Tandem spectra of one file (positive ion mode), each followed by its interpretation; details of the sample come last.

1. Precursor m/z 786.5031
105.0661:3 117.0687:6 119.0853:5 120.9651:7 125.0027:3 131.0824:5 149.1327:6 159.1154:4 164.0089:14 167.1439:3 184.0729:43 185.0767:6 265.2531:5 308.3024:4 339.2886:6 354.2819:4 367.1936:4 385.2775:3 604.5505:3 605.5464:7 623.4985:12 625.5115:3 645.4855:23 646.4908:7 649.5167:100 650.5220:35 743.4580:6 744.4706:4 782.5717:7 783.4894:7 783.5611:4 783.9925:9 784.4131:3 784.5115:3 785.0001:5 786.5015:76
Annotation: Losses from the precursor: C2H8NO4P to 645.4855. Retention time: 9.0 min.

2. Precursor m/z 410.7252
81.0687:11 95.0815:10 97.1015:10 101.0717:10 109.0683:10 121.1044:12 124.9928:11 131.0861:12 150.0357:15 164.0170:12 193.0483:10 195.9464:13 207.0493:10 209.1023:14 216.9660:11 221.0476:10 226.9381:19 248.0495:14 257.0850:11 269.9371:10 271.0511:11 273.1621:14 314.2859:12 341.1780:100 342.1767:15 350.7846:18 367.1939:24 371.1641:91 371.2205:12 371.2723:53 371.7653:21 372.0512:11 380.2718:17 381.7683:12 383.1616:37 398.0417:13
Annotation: No confident match or formula. Retention time: 9.1 min.

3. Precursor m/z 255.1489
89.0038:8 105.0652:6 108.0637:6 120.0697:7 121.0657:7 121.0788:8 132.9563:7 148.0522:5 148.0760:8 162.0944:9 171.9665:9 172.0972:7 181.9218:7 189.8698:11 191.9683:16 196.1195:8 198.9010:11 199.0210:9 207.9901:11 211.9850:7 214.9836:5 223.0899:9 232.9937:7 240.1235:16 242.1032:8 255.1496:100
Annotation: Ion formula probably C16H19N2O+. Retention time: 9.1 min.

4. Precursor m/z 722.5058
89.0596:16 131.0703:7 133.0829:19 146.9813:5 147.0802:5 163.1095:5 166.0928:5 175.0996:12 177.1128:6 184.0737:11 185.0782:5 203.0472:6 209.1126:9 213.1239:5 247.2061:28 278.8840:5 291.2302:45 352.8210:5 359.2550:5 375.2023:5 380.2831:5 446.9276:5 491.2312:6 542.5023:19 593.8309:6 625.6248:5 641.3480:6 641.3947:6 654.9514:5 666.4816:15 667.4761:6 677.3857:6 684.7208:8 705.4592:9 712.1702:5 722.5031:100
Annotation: Ion formula probably C37H72NO12+. Retention time: 9.2 min.

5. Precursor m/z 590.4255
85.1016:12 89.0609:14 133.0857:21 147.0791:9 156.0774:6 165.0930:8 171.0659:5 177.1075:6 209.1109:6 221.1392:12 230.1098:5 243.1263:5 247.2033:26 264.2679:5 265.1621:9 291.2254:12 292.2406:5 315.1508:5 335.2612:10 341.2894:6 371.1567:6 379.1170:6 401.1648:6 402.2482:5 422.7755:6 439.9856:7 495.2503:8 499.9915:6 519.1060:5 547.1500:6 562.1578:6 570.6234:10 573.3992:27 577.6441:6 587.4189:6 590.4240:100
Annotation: Ion formula probably C31H60NO9+. Retention time: 9.2 min.

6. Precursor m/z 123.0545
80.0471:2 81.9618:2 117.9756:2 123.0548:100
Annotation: Ion formula probably C6H7N2O+. Retention time: 9.5 min.

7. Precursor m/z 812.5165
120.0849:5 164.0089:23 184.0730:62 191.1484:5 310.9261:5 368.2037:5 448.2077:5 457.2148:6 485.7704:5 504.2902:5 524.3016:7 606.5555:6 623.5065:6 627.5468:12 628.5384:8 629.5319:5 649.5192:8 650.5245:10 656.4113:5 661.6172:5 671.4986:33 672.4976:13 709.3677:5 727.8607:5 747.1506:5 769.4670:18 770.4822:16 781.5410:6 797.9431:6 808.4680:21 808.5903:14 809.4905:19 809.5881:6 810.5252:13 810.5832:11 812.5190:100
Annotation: Ion formula probably C45H76NNaO8P+. Class: Glycerophospholipids. This ion alone may not settle the call. Retention time: 9.5 min.

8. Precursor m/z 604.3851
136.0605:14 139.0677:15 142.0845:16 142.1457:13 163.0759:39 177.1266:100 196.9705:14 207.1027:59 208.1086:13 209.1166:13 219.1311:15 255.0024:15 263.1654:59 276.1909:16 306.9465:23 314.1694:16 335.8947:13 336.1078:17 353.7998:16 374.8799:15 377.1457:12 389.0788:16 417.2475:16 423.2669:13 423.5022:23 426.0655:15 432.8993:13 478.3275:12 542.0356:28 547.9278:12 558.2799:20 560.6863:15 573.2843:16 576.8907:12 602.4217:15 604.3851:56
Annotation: Ion formula probably C34H54NO8+. Retention time: 9.7 min.

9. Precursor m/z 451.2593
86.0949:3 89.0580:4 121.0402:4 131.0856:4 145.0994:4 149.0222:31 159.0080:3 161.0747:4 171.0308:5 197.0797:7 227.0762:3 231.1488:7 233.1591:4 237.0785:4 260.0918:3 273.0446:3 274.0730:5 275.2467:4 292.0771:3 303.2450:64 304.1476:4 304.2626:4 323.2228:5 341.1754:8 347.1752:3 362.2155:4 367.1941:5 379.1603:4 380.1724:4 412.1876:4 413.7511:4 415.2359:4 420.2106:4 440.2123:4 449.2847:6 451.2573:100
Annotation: Unassigned. Retention time: 9.8 min.

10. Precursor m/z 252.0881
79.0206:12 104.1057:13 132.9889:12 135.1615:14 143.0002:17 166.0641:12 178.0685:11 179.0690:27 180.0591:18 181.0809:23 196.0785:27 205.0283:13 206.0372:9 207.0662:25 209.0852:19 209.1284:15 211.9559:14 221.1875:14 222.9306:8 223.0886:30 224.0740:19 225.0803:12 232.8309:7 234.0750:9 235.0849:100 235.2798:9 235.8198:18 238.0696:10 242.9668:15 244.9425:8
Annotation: Losses from the precursor: CH3NO to 207.0662. Retention time: 9.9 min.

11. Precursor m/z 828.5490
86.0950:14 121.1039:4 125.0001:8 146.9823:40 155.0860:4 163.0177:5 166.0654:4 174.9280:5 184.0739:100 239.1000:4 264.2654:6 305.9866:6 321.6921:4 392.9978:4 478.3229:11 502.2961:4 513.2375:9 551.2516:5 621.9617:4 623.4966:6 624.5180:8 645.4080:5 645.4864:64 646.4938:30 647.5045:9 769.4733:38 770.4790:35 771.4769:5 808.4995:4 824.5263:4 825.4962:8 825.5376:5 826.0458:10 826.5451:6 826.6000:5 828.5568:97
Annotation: Losses from the precursor: C3H9N to 769.4733. Retention time: 10.1 min.

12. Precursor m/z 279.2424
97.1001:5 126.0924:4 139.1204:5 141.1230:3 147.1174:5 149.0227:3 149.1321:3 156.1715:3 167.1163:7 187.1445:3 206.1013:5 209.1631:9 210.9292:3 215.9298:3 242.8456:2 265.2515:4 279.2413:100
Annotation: No confident match or formula. Retention time: 10.3 min.

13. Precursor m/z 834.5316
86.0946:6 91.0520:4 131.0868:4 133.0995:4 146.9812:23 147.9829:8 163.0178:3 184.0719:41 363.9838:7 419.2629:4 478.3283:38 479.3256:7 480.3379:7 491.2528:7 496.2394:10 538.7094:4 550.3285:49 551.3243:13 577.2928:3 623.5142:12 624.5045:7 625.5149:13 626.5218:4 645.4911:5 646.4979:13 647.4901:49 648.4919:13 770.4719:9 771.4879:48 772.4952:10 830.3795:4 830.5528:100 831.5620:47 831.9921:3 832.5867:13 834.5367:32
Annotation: Ion formula probably C46H77NO10P+. Retention time: 10.4 min.

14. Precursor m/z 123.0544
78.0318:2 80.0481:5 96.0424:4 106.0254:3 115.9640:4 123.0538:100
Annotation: Composition C6H7N2O+; not identified further. A better scan would help confirm this. Retention time: 10.6 min.

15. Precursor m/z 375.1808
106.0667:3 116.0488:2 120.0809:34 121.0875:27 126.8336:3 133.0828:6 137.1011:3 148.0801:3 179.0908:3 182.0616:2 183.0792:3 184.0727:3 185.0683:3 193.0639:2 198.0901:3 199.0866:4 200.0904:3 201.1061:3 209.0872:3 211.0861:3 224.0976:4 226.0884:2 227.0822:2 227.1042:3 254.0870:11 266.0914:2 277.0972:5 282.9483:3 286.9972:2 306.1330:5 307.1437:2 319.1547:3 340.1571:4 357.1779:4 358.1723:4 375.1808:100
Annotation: Ion C22H23N4O2+, likely [M+H]+ of C22H22N4O2; structure open. A better scan would help confirm this. Retention time: 10.7 min.
Structure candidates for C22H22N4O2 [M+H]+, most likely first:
  4,6-bis[(2,4-dimethylphenyl)diazenyl]benzene-1,3-diol, Cc1ccc(N=Nc2cc(N=Nc3ccc(C)cc3C)c(O)cc2O)c(C)c1, p=0.08
  Cc1ccc(NN=c2ccc(=O)c(=NNc3ccc(C)cc3C)c2=O)c(C)c1, p=0.08
  none of these, p=0.84

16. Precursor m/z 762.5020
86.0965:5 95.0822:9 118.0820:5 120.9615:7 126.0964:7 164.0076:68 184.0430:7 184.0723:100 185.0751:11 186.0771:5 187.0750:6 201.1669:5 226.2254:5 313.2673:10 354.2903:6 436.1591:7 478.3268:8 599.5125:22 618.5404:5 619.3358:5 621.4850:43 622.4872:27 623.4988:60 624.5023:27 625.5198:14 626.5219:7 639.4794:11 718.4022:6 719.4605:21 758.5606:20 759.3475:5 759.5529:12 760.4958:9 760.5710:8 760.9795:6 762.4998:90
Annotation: Ion formula probably C41H74NNaO8P+. Class: Glycerophospholipids. Retention time: 10.8 min.

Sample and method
Organism or sample type: Mus musculus
Instrument: maXis
Health: autism spectrum disorder model
Study: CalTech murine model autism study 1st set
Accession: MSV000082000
